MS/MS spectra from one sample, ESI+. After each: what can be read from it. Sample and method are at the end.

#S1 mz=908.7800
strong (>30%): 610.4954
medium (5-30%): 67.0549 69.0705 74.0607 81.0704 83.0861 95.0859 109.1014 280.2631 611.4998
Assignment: By mass alone: 109.1014 C8H13+, 95.0859 C7H11+, 83.0861 C6H11+, 81.0704 C6H9+, 74.0607 C3H8NO+, 69.0705 C5H9+, 67.0549 C5H7+. tR 18.0 min.

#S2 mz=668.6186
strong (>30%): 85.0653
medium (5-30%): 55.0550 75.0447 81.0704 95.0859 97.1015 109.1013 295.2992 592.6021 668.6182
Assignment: Tentative composition C41H82NO5+. tR 18.0 min.
Annotated peaks: 55.0550 C4H7+ | 75.0447 C3H7O2+ | 81.0704 C6H9+ | 85.0653 C5H9O+ | 95.0859 C7H11+ | 97.1015 C7H13+ | 109.1013 C8H13+ | 668.6182 C41H82NO5+ (precursor)

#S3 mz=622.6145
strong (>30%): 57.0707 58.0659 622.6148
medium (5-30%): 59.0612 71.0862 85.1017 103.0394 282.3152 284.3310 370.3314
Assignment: Tentative composition C40H80NO3+. A better scan would help confirm this. tR 18.0 min.
Annotated peaks: 57.0707 C4H9+ | 58.0659 C3H8N+ | 71.0862 C5H11+ | 85.1017 C6H13+ | 103.0394 C4H7O3+ | 622.6148 C40H80NO3+ (precursor)

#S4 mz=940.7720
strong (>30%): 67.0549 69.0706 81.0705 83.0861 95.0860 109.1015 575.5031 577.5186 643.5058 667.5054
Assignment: By mass alone: 109.1015 C8H13+, 95.0860 C7H11+, 83.0861 C6H11+, 81.0705 C6H9+, 69.0706 C5H9+, 67.0549 C5H7+. tR 17.9 min.

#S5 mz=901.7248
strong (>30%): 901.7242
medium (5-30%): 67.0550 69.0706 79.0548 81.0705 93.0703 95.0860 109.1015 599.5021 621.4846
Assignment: Tentative composition C57H98NaO6+. tR 18.0 min.
Annotated peaks: 67.0550 C5H7+ | 69.0706 C5H9+ | 79.0548 C6H7+ | 81.0705 C6H9+ | 93.0703 C7H9+ | 95.0860 C7H11+ | 109.1015 C8H13+ | 599.5021 C37H68NaO4+ | 901.7242 C57H98NaO6+ (precursor)

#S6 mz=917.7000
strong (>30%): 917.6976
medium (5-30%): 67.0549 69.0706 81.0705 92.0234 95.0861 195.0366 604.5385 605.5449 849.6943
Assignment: Tentative composition C57H98KO6+. tR 18.0 min.
Annotated peaks: 67.0549 C5H7+ | 69.0706 C5H9+ | 81.0705 C6H9+ | 95.0861 C7H11+ | 605.5449 C41H74K+ | 917.6976 C57H98KO6+ (precursor)

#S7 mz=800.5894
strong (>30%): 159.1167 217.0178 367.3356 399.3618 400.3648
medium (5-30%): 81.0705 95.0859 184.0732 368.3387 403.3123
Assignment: By mass alone: 95.0859 C7H11+, 81.0705 C6H9+. tR 18.0 min.

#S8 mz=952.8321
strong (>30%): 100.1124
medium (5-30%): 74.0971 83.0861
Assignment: Tentative composition C61H110NO6+. tR 18.0 min.
Annotated peaks: 83.0861 C6H11+

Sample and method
Organism: Homo sapiens
Mass spectrometer: Q-Exactive MS
Study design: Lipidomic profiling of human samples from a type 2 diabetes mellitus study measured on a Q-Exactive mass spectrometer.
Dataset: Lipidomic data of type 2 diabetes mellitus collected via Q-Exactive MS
Tags: metabolomics
